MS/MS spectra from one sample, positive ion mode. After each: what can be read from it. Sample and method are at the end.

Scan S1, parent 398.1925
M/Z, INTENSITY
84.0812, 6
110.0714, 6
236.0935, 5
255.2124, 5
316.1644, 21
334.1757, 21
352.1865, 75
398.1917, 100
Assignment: Tentative composition C18H28N3O7+. Confidence 0.64. Observed at 2.3 min.
Annotated peaks: m/z 84.0812 C5H10N+; m/z 110.0714 C5H8N3+; m/z 316.1644 C17H22N3O3+ loss of CH6O4; m/z 334.1757 C17H24N3O4+ loss of CH2O2 + H2O; m/z 352.1865 C17H26N3O5+ loss of CH2O2; m/z 398.1917 precursor

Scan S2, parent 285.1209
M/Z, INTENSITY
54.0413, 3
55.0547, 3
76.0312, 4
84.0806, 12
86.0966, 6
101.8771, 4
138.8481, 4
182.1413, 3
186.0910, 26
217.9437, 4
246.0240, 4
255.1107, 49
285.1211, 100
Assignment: Likely formula C14H18N2O3 ([M+Na]+, ion C14H18N2NaO3+). This scan alone may not settle the call. Confidence 0.78. Observed at 2.3 min.
Annotated peaks: m/z 55.0547 C4H7+; m/z 84.0806 C5H10N+; m/z 86.0966 C5H12N+; m/z 186.0910 C12H12NO+ loss of C2H6NNaO2; m/z 255.1107 C13H16N2NaO2+ loss of CH2O; m/z 285.1211 precursor

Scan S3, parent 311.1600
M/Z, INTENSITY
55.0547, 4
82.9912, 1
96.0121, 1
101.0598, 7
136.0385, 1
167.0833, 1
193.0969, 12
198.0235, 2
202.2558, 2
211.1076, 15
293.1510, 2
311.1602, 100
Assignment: Tentative composition C15H23N2O5+. Confidence 0.68. Observed at 2.3 min.
Annotated peaks: m/z 55.0547 C4H7+; m/z 101.0598 C5H9O2+; m/z 136.0385 C7H6NO2+; m/z 193.0969 C10H13N2O2+; m/z 211.1076 C10H15N2O3+; m/z 311.1602 precursor
Possible structures for C15H22N2O5 [M+H]+ (probability): 0.31 5-[[3-(4-carboxybutoxy)-2-pyridinyl]amino]pentanoic acid, O=C(O)CCCCNc1ncccc1OCCCCC(=O)O; 0.03 O=C(O)CCCCN(CCCCC(=O)O)c1ncccc1O (in silico); 0.66 other

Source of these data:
Organism: Rattus
MS platform: Q Exactive
Study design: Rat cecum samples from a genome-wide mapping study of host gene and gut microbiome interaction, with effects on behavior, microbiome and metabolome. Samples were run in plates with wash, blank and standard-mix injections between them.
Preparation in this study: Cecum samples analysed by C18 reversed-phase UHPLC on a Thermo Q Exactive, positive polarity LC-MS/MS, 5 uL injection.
Material: cecum
Method: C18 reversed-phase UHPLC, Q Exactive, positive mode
Data set: SEED - Rat Cecum
Tags: SEED, CMI, rat, cecum
